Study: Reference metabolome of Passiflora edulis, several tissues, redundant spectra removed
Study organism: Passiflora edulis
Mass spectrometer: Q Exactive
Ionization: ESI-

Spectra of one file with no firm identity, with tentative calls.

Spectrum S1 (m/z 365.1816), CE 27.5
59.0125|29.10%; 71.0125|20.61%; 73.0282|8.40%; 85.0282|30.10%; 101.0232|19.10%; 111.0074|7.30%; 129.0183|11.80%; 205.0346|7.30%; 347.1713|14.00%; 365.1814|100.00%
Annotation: Neutral losses: H2O to 347.1713. Formula: undetermined. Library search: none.

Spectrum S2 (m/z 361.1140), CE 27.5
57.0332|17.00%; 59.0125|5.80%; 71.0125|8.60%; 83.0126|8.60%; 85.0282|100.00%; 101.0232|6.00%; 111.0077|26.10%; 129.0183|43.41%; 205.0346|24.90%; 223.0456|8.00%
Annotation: Tentative composition C15H21O10-.

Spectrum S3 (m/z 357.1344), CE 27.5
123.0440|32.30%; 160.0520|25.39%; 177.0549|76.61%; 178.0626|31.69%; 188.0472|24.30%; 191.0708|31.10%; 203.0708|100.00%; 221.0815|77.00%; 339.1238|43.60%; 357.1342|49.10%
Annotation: Neutral losses: H2O to 339.1238. Formula: undetermined. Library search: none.

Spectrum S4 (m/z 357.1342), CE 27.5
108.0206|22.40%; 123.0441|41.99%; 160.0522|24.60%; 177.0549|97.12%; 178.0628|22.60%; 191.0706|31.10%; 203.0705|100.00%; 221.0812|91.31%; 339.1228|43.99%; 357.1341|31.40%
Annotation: Low-mass fragments fit 108.0206 C4H2N3O-. Formula: undetermined. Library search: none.

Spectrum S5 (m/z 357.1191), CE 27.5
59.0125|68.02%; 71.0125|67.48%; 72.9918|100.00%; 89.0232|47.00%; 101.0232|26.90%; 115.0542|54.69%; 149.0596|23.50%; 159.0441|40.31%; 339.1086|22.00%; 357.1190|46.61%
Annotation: C16H21O9-; most likely C16H22O9 as [M-H]-. No structure assigned.

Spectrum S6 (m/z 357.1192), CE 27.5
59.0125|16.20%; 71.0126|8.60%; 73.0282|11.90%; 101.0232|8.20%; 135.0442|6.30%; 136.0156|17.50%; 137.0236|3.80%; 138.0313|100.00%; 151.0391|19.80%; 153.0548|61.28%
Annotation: Tentative composition C16H21O9-.

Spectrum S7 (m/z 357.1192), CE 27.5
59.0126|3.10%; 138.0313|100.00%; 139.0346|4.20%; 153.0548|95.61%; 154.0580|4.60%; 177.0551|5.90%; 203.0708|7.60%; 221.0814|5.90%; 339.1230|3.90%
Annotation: Tentative composition C16H21O9-.

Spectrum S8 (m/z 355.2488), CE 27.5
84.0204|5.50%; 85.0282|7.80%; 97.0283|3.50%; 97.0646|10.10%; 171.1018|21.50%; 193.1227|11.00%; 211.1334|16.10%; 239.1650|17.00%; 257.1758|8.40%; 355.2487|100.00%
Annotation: Composition C20H35O5-; not identified further.

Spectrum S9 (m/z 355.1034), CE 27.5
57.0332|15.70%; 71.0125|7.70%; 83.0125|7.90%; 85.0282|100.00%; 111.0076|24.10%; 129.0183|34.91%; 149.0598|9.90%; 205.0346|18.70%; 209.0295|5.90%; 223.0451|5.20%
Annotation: C16H19O9-; most likely C16H20O9 as [M-H]-. No structure assigned.

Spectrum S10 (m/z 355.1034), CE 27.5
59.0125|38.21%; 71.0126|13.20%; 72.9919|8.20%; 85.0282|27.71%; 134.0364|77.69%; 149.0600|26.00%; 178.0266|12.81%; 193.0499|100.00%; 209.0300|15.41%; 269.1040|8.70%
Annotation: Tentative composition C16H19O9-. The call may need more than this one scan.

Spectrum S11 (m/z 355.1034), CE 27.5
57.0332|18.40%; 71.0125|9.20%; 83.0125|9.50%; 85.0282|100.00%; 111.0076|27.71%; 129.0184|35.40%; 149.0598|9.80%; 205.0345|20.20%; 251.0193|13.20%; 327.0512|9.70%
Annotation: C16H19O9-; most likely C16H20O9 as [M-H]-. No structure assigned.

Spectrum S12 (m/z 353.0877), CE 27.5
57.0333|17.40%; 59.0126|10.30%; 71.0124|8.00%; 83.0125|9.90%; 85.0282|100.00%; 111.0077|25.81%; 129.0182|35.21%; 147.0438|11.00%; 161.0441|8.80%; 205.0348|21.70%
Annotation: C16H17O9-; most likely C16H18O9 as [M-H]-. No structure assigned.

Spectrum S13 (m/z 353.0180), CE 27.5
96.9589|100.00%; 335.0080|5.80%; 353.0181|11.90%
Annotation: Likely inorganic or metal-containing ion.

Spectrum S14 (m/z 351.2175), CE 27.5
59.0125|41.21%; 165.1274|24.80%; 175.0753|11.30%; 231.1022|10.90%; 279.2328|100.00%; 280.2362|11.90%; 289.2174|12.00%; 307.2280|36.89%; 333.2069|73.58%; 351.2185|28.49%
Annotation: C20H31O5-; most likely C20H32O5 as [M-H]-. No structure assigned.
Peak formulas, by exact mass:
  m/z 279.2328 C18H31O2- loss of C2O3
  m/z 289.2174 C19H29O2- loss of CH2O3
  m/z 307.2280 C19H31O3- loss of CO2
  m/z 333.2069 C20H29O4- loss of H2O
  m/z 351.2185 precursor

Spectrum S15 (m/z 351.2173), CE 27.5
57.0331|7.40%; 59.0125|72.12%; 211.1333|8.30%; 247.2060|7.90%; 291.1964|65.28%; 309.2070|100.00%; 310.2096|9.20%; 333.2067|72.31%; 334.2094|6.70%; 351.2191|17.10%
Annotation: Neutral losses: H2O to 333.2067, C2H2O to 309.2070, C2H4O2 to 291.1964. Formula: undetermined. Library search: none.
